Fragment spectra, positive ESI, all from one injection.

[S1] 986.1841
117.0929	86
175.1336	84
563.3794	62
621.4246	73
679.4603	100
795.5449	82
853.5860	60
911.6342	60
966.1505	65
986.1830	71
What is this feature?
Unassigned. Eluted at 599 s.

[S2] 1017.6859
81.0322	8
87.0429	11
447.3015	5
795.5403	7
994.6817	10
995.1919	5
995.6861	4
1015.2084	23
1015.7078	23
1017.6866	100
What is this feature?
Unassigned. Eluted at 613 s.

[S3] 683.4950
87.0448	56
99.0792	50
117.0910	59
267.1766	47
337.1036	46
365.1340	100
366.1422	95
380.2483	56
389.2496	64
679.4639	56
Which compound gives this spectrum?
Best ion formula, uncertain: C35H71O12+. Eluted at 613 s.

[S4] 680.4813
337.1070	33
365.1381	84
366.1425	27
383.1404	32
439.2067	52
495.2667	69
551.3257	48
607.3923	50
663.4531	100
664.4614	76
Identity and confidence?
Best ion formula, uncertain: C42H67NO4P+. This scan alone may not settle the call. Eluted at 617 s.

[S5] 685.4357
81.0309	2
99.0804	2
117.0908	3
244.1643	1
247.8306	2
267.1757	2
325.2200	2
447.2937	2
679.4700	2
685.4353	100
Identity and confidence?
Best ion formula, uncertain: C42H63NaO4P+. Another ion of the same compound would help confirm this. Eluted at 618 s.

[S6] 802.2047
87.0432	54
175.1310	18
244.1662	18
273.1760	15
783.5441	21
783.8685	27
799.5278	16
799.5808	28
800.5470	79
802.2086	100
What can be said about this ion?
Small ions: 87.0432 C4H7O2+. Eluted at 608 s.

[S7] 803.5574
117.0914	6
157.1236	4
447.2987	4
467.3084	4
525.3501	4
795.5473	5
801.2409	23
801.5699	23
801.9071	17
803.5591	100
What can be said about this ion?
Small ions: 117.0914 C6H13O2+. Eluted at 620 s.

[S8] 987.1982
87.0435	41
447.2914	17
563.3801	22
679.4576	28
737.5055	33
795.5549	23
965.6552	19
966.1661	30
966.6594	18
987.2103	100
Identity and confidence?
Small ions: 87.0435 C4H7O2+. Eluted at 601 s.

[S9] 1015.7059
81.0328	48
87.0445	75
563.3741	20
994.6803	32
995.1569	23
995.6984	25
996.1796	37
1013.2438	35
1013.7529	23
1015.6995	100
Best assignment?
Neutral losses: HF to 995.6984. Small ions: 87.0445 C4H7O2+. Eluted at 612 s.

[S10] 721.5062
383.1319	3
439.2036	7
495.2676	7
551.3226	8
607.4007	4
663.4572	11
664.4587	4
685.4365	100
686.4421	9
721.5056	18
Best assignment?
Best ion formula, uncertain: C44H70N2O4P+. Another ion of the same compound would help confirm this. Some main peaks are unassigned, so the spectrum may be mixed. Eluted at 615 s.

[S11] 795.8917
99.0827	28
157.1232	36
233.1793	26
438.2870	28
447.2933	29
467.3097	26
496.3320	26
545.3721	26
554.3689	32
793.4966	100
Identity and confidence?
Small ions: 157.1232 C9H17O2+. Eluted at 620 s.

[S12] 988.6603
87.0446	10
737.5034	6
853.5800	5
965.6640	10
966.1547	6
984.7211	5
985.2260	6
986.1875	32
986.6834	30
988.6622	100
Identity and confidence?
Small ions: 87.0446 C4H7O2+. Eluted at 603 s.

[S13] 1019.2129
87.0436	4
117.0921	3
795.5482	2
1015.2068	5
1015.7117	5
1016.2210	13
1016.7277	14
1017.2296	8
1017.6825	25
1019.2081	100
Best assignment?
Small ions: 87.0436 C4H7O2+. Eluted at 618 s.

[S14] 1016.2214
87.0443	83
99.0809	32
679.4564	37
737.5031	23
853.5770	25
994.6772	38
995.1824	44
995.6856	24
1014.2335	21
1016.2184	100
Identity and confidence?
Small ions: 99.0809 C6H11O+, 87.0443 C4H7O2+. Eluted at 613 s.

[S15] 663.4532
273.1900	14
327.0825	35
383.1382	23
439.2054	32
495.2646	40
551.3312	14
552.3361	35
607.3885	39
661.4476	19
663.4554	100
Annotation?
Tentatively Tris(2,4-di-tert-butylphenyl)phosphate, CC(C)(C)c1ccc(OP(=O)(Oc2ccc(C(C)(C)C)cc2C(C)(C)C)Oc2ccc(C(C)(C)C)cc2C(C)(C)C)c(C(C)(C)C)c1 or a related isomer (C42H63O4P, [M+H]+). Eluted at 619 s.

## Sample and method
Species: Homo sapiens
Acquired on: maXis
Preparation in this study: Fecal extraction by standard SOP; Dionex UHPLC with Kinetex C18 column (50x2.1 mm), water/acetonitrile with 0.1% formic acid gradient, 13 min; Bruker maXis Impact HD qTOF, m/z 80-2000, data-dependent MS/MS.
Material: feces
Title: Danone fermentation study
MassIVE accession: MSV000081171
